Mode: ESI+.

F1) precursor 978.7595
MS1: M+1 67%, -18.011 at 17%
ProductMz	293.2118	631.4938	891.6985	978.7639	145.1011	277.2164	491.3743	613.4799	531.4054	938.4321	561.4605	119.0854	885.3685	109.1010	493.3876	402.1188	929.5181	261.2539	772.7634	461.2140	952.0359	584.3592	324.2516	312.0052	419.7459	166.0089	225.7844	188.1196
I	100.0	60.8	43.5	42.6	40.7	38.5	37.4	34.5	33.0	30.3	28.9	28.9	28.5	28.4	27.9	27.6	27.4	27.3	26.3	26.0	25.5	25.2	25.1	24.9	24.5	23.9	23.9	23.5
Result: By mass alone: 145.1011 C11H13+, 119.0854 C9H11+, 109.1010 C8H13+. tR 5.3 min. CE 35.

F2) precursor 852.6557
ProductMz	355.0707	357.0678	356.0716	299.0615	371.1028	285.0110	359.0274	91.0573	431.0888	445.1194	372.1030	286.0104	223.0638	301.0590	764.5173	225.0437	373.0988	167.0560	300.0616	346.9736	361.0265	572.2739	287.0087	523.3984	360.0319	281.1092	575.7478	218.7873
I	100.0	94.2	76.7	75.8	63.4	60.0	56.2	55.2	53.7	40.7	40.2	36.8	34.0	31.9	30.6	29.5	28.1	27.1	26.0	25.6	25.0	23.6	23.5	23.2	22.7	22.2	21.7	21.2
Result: Reads as siloxane background ion. (p = 0.95) The spectrum may be mixed. tR 5.3 min. CE 35.

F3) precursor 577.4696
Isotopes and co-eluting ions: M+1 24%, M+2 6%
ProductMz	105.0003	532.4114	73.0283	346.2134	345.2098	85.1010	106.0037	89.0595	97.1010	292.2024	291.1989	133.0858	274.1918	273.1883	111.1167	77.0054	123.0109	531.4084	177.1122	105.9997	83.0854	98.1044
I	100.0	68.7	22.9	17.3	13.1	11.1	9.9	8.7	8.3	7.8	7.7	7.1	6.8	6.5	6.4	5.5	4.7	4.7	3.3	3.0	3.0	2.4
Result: Likely formula C32H62O5S ([M+NH4]+, ion C32H66NO5S+). Likely class: Carboxylic acids and derivatives. The selected precursor is its M+1 isotope peak. (p = 0.88). tR 5.6 min. CE 35.

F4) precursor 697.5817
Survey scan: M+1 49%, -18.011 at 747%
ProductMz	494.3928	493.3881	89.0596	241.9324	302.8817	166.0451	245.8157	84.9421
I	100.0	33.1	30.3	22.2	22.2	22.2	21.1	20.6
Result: Best ion formula, uncertain: C41H78NO7+. The selected precursor is its M+1 isotope peak. tR 5.7 min. CE 35.

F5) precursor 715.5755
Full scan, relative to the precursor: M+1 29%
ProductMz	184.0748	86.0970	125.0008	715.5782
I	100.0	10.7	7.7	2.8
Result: Likely the lipid SM 35:2;O2 (C40H79N2O6P, [M+H]+). (p = 0.83). tR 6.0 min. CE 35.
Annotated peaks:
m/z 715.5782 C40H80N2O6P+ precursor
m/z 184.0748 C12H10NO+
m/z 86.0970 C5H12N+

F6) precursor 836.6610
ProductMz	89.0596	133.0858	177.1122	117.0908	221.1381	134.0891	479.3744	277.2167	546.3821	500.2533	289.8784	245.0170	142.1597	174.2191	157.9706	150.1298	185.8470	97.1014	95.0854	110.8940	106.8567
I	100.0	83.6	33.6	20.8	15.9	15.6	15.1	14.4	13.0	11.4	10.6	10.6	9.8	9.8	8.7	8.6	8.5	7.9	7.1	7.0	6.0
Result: By mass alone: 133.0858 C6H13O3+, 117.0908 C6H13O2+, 97.1014 C7H13+, 95.0854 C7H11+, 89.0596 C4H9O2+. Commonly read as 133.0858 (polyethylene glycol unit), 89.0596 (polyethylene glycol unit), though other structures fit. The spectrum may be mixed. tR 6.0 min. CE 35.

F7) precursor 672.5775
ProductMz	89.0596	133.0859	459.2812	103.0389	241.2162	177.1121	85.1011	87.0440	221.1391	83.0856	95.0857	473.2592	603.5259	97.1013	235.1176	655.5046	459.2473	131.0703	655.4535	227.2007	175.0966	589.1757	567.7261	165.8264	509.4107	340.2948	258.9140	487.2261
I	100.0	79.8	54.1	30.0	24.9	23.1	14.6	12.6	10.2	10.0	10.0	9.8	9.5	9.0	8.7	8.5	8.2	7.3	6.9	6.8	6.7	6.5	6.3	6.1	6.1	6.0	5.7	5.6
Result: Best ion formula, uncertain: C39H78NO7+. The call may need more than this one scan. (p = 0.67) The spectrum may be mixed. tR 6.1 min. CE 35.
Annotated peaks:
m/z 241.2162 C15H29O2+
m/z 235.1176 C10H19O6+
m/z 227.2007 C14H27O2+
m/z 175.0966 C8H15O4+
m/z 131.0703 C6H11O3+
m/z 103.0389 C4H7O3+
m/z 97.1013 C7H13+
m/z 95.0857 C7H11+
m/z 87.0440 C4H7O2+
m/z 85.1011 C6H13+
m/z 83.0856 C6H11+

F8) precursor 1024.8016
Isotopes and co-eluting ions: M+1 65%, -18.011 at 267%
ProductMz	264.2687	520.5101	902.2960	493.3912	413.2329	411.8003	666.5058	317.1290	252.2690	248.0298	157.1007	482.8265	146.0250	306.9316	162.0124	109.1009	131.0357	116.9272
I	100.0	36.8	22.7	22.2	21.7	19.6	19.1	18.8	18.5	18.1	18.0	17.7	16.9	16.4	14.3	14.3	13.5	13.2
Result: By mass alone: 157.1007 C12H13+, 109.1009 C8H13+. tR 6.2 min. CE 35.

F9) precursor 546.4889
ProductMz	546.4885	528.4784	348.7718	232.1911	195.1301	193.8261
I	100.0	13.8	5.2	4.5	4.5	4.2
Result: Best ion formula, uncertain: C35H64NO3+. (p = 0.64). tR 6.2 min. CE 35.
Annotated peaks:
m/z 546.4885 C35H64NO3+ precursor
m/z 528.4784 C35H62NO2+
m/z 232.1911 C12H26NO3+

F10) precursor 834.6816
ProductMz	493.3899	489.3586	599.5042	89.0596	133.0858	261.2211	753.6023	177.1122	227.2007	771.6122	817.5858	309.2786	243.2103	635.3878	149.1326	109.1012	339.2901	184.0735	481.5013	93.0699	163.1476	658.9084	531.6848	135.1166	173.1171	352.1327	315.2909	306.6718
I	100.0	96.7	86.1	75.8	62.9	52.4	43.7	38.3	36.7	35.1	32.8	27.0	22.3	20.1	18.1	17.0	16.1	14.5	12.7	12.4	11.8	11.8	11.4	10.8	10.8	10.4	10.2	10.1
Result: By mass alone: 173.1171 C9H17O3+, 163.1476 C12H19+, 149.1326 C11H17+, 135.1166 C10H15+, 133.0858 C6H13O3+, 109.1012 C8H13+, 93.0699 C7H9+, 89.0596 C4H9O2+. Commonly read as 133.0858 (polyethylene glycol unit), 89.0596 (polyethylene glycol unit), though other structures fit. The spectrum may be mixed. tR 6.3 min. CE 35.

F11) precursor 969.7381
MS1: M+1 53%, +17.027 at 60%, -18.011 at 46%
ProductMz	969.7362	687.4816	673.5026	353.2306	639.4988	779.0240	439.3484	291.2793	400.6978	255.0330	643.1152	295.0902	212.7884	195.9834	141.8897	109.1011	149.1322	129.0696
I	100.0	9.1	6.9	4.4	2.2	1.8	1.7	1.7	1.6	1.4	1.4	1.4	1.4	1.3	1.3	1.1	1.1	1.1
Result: By mass alone: 149.1322 C11H17+, 129.0696 C10H9+, 109.1011 C8H13+. tR 6.4 min. CE 35.

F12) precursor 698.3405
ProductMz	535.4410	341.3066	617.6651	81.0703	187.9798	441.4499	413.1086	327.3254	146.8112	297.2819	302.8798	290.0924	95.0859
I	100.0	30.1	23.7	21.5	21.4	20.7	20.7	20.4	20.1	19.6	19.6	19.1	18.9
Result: By mass alone: 95.0859 C7H11+, 81.0703 C6H9+. tR 6.5 min. CE 35.

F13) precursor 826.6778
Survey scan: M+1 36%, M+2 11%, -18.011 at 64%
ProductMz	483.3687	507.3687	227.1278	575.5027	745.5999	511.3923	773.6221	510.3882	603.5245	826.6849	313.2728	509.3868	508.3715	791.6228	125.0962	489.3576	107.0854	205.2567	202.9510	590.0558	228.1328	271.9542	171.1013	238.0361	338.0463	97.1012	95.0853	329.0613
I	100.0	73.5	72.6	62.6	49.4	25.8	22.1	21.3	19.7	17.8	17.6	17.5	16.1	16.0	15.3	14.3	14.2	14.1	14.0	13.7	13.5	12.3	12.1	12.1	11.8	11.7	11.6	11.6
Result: By mass alone: 171.1013 C9H15O3+, 125.0962 C8H13O+, 107.0854 C8H11+, 97.1012 C7H13+, 95.0853 C7H11+. tR 6.5 min. CE 35.

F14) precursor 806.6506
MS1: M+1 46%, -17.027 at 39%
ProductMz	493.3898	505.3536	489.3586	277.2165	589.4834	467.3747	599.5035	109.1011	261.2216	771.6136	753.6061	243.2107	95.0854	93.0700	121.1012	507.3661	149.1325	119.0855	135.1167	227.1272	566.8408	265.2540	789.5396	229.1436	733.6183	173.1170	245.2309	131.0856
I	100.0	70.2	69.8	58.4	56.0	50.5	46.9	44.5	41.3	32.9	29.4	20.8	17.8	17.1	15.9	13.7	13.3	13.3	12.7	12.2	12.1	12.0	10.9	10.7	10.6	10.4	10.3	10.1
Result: Best ion formula, uncertain: C48H88NO8+. tR 6.6 min. CE 35.
Annotated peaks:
m/z 771.6136 C48H83O7+
m/z 733.6183 C45H83NO6+•
m/z 599.5035 C39H67O4+
m/z 589.4834 C37H65O5+
m/z 507.3661 C30H51O6+
m/z 505.3536 C30H49O6+
m/z 493.3898 C30H53O5+
m/z 489.3586 C30H49O5+
m/z 277.2165 C18H29O2+
m/z 261.2216 C18H29O+
m/z 243.2107 C18H27+
m/z 229.1436 C12H21O4+
m/z 227.1272 C12H19O4+
m/z 173.1170 C9H17O3+
m/z 149.1325 C11H17+
m/z 135.1167 C10H15+
m/z 131.0856 C10H11+
m/z 121.1012 C9H13+
m/z 119.0855 C9H11+
m/z 109.1011 C8H13+
m/z 95.0854 C7H11+
m/z 93.0700 C7H9+

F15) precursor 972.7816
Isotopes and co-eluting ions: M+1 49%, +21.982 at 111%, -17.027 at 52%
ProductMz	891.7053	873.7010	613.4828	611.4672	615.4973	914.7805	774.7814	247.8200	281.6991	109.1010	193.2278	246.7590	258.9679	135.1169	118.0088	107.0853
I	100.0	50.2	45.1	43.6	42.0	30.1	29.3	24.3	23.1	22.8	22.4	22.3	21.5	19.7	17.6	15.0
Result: By mass alone: 135.1169 C10H15+, 109.1010 C8H13+, 107.0853 C8H11+. tR 6.7 min. CE 35.

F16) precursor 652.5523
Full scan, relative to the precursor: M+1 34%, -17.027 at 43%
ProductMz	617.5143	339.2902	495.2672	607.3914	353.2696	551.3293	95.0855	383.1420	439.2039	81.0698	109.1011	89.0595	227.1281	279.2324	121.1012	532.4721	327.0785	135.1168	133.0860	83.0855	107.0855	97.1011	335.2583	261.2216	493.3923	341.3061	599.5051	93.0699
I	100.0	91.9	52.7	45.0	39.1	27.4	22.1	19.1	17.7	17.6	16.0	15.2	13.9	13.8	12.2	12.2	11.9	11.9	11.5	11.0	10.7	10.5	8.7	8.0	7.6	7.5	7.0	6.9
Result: Best ion formula, uncertain: C39H74NO6+. tR 6.8 min. CE 35.
Annotated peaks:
m/z 617.5143 C39H69O5+
m/z 599.5051 C39H67O4+
m/z 532.4721 C34H62NO3+
m/z 353.2696 C21H37O4+
m/z 341.3061 C21H41O3+
m/z 339.2902 C21H39O3+
m/z 335.2583 C21H35O3+
m/z 279.2324 C18H31O2+
m/z 261.2216 C18H29O+
m/z 227.1281 C12H19O4+
m/z 135.1168 C10H15+
m/z 121.1012 C9H13+
m/z 109.1011 C8H13+
m/z 107.0855 C8H11+
m/z 97.1011 C7H13+
m/z 95.0855 C7H11+
m/z 93.0699 C7H9+
m/z 83.0855 C6H11+
m/z 81.0698 C6H9+

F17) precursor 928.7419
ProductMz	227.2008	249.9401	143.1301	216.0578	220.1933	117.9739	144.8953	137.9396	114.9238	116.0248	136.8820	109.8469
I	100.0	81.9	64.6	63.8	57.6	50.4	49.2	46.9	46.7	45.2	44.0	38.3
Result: Best ion formula, uncertain: C60H98NO6+. A better scan would help confirm this. tR 6.8 min. CE 35.

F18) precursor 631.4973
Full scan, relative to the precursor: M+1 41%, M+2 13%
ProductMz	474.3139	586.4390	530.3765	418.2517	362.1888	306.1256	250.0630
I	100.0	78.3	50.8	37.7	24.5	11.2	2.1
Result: Mass differences fit C2H7N to 586.4390. Ranked ion formulas (unconfirmed): C38H68N2O3P+ (score 0.20, explains 100%). tR 6.8 min. CE 35.

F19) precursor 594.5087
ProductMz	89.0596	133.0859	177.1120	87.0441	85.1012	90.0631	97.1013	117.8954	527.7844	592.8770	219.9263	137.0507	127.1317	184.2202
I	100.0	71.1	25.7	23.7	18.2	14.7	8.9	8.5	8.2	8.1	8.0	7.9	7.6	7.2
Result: Likely formula C36H64O5 ([M+NH4]+, ion C36H68NO5+). A better scan would help confirm this. (p = 0.73). tR 6.9 min. CE 35.
Annotated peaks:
m/z 97.1013 C7H13+
m/z 87.0441 C4H7O2+
m/z 85.1012 C6H13+

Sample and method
Organism: Homo sapiens
Acquired on: Obitrap ID-X Tribrid
Material: tibial bone
Method: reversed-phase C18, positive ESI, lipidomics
Time: 2-10 days (fresh, pre-placement)
Decomposition stage: Fresh
Clinical group: deceased body donor
Study: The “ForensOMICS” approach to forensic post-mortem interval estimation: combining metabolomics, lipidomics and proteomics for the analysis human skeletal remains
